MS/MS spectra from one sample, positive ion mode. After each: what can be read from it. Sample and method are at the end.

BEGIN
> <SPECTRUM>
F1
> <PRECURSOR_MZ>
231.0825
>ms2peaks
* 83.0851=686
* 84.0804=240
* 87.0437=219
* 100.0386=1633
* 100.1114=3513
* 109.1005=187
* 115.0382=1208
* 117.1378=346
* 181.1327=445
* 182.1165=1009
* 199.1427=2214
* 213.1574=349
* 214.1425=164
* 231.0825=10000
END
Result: Best ion formula, uncertain: C8H16NaO6+. The call may need more than this one scan. Elutes at 1.0 min.

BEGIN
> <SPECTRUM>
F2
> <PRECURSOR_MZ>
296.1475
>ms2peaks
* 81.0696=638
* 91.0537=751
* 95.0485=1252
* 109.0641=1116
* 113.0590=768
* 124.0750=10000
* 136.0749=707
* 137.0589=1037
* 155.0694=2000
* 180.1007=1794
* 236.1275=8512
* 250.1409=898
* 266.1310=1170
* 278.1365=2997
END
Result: Losses from the precursor: H2O to 278.1365, C2H4O2 to 236.1275. Fragments with one fitting formula: 155.0694 C8H11O3+, 124.0750 C7H10NO+, 95.0485 C6H7O+. Formula: undetermined. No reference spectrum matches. Elutes at 0.9 min.

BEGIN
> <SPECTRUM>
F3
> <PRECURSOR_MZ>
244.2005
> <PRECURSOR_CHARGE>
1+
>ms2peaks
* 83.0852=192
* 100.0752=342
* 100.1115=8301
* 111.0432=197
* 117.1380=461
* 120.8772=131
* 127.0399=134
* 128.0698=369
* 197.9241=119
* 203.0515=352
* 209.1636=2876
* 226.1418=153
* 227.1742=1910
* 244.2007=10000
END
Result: Losses from the precursor: NH3 to 227.1742, H2O + NH3 to 209.1636. [M+H]+ of C12H25N3O2; best candidate, uncertain: N'-(6-aminohexyl)hexanediamide, NCCCCCCNC(=O)CCCCC(N)=O. (p = 0.52). Elutes at 0.8 min.
Structure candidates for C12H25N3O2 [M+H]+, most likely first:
  N'-(6-aminohexyl)hexanediamide, NCCCCCCNC(=O)CCCCC(N)=O, p=52%
  not listed, p=48%

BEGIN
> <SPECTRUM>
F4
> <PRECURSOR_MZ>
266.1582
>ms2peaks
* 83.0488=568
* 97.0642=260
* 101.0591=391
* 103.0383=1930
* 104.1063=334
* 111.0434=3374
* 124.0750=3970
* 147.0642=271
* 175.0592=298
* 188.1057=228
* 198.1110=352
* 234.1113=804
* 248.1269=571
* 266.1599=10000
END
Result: Candidate ion formulas, none certain: C11H24NO6+ (score 0.51, explains 76%). Assuming C11H24NO6+: assigned ions: 111.0434 C6H7O2+, 103.0383 C4H7O3+, 83.0488 C5H7O+. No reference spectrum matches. Elutes at 0.7 min.

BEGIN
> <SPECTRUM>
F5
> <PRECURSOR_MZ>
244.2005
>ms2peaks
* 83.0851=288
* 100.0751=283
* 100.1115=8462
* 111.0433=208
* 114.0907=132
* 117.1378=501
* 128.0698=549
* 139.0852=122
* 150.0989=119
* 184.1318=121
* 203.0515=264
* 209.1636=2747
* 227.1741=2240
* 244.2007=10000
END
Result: Losses from the precursor: NH3 to 227.1741, H2O + NH3 to 209.1636. [M+H]+ of C12H25N3O2; best candidate, uncertain: N'-(6-aminohexyl)hexanediamide, NCCCCCCNC(=O)CCCCC(N)=O. (p = 0.52). Elutes at 0.7 min.
Structure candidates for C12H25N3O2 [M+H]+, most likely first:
  N'-(6-aminohexyl)hexanediamide, NCCCCCCNC(=O)CCCCC(N)=O, p=52%
  not listed, p=48%

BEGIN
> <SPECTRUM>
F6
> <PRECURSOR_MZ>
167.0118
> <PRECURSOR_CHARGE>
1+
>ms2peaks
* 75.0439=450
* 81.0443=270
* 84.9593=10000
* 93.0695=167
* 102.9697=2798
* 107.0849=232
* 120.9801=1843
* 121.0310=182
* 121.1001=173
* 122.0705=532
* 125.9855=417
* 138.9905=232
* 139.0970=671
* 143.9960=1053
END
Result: Reads as inorganic or metal-containing ion. (p = 0.80). Elutes at 0.8 min.

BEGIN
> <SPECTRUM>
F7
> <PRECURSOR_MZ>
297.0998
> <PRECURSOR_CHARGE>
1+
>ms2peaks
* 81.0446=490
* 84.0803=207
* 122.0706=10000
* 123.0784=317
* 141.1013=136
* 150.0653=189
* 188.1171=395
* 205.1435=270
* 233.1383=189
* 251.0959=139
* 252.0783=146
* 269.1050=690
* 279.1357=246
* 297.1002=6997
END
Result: Best ion formula, uncertain: C12H17N4O3S+. (p = 0.78). Elutes at 0.7 min.

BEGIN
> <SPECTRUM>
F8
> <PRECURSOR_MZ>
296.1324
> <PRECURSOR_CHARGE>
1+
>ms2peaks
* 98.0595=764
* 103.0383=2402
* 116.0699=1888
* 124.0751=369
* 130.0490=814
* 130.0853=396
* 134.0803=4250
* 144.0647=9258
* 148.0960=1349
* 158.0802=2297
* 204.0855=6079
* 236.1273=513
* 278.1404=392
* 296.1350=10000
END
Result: Losses from the precursor: C6H10O5 to 134.0803, C6H12O6 to 116.0699. Fragments with one fitting formula: 144.0647 C6H10NO3+, 134.0803 C5H12NO3+, 103.0383 C4H7O3+. Candidate ion formulas, none certain: C11H22NO8+ (score 0.70, explains 85%). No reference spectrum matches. Elutes at 0.8 min.

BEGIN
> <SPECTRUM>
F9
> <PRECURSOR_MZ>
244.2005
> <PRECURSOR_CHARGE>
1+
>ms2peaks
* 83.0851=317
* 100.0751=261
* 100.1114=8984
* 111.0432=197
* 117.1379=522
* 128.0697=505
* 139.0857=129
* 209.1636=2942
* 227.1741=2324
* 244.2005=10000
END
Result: Losses from the precursor: NH3 to 227.1741, H2O + NH3 to 209.1636. [M+H]+ of C12H25N3O2; best candidate, uncertain: N'-(6-aminohexyl)hexanediamide, NCCCCCCNC(=O)CCCCC(N)=O. (p = 0.52). Elutes at 0.9 min.
Structure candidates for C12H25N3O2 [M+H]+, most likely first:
  N'-(6-aminohexyl)hexanediamide, NCCCCCCNC(=O)CCCCC(N)=O, p=52%
  not listed, p=48%

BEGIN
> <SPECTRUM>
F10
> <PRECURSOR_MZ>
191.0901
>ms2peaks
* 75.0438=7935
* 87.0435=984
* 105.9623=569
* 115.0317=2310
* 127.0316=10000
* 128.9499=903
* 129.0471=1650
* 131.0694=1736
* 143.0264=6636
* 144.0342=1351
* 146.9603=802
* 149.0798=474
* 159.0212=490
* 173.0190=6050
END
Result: Losses from the precursor: C2H4O2 to 131.0694. Fragments: 131.0694 C6H11O3+, 75.0438 C3H7O2+. Best ion formula, uncertain: C8H15O5+. Much of the strong signal is not assigned to this ion. Elutes at 1.0 min.

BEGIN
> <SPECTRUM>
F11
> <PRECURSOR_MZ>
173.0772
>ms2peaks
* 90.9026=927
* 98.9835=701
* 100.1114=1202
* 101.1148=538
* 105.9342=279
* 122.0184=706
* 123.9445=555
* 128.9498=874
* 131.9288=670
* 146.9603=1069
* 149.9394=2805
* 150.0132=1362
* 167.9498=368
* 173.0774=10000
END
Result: Best ion formula, uncertain: C6H14NaO4+. This ion alone may not settle the call. Elutes at 1.0 min.

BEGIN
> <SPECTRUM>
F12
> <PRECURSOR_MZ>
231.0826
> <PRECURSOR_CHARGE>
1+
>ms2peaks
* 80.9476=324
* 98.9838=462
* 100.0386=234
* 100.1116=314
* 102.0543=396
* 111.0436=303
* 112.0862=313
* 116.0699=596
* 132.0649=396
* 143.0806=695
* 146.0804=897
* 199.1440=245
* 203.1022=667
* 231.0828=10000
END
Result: Best ion formula, uncertain: C8H16NaO6+. The call may need more than this one scan. Elutes at 0.8 min.

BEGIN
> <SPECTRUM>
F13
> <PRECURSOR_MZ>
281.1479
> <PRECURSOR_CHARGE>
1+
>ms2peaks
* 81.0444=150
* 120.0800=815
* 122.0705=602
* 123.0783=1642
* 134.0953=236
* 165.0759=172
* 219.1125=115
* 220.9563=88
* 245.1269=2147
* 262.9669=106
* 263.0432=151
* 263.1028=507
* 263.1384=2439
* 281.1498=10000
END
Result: Losses from the precursor: H2O to 263.1384, 2 H2O to 245.1269. Fragments with one fitting formula: 134.0953 C9H12N+, 122.0705 C6H8N3+, 120.0800 C8H10N+. Formula: undetermined. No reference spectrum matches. Elutes at 1.0 min.

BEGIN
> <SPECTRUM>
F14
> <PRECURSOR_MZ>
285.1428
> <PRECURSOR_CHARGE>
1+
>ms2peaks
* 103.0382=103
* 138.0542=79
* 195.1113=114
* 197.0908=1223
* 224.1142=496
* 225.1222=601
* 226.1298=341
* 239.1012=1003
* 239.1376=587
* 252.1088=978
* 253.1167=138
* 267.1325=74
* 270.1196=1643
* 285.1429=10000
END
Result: Losses from the precursor: CH2O2 to 239.1376, C2H6O to 239.1012, C2H4O2 to 225.1222. Assigned ions: 239.1012 C11H15N2O4+, 225.1222 C11H17N2O3+, 197.0908 C9H13N2O3+. [M+H]+ of C13H20N2O5, probably Palythene, CC=CNC1=C(OC)C(=NCC(=O)O)CC(O)(CO)C1. Likely class: Carboxylic acids and derivatives. (p = 0.76). Elutes at 0.8 min.
Structure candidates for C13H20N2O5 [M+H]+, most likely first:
  Palythene, CC=CNC1=C(OC)C(=NCC(=O)O)CC(O)(CO)C1, p=76%
  not listed, p=24%

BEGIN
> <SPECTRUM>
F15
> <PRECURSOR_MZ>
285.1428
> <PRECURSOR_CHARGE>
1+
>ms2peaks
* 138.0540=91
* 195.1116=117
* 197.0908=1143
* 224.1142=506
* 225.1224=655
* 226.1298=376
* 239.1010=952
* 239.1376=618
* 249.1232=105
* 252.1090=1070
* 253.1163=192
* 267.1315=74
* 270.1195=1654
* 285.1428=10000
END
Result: Losses from the precursor: CH4O to 253.1163, CH2O2 to 239.1376, C2H6O to 239.1010, C2H4O2 to 225.1224. [M+H]+ of C13H20N2O5, probably Palythene, CC=CNC1=C(OC)C(=NCC(=O)O)CC(O)(CO)C1. Likely class: Carboxylic acids and derivatives. (p = 0.76). Elutes at 0.7 min.
Structure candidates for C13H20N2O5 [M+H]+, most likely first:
  Palythene, CC=CNC1=C(OC)C(=NCC(=O)O)CC(O)(CO)C1, p=76%
  not listed, p=24%

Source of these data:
Source given for the study: environmental samples
Instrument: Q Exactive
Preparation in this study: PPL solid-phase extraction of seawater and aerosol samples, methanol elution, LC-MS on Q Exactive.
Sample: time: bloom 3; material: seawater dissolved organic matter; extract: PPL solid-phase extraction, methanol elution
Study: IIN - MART2018 Sea Spray Aerosol
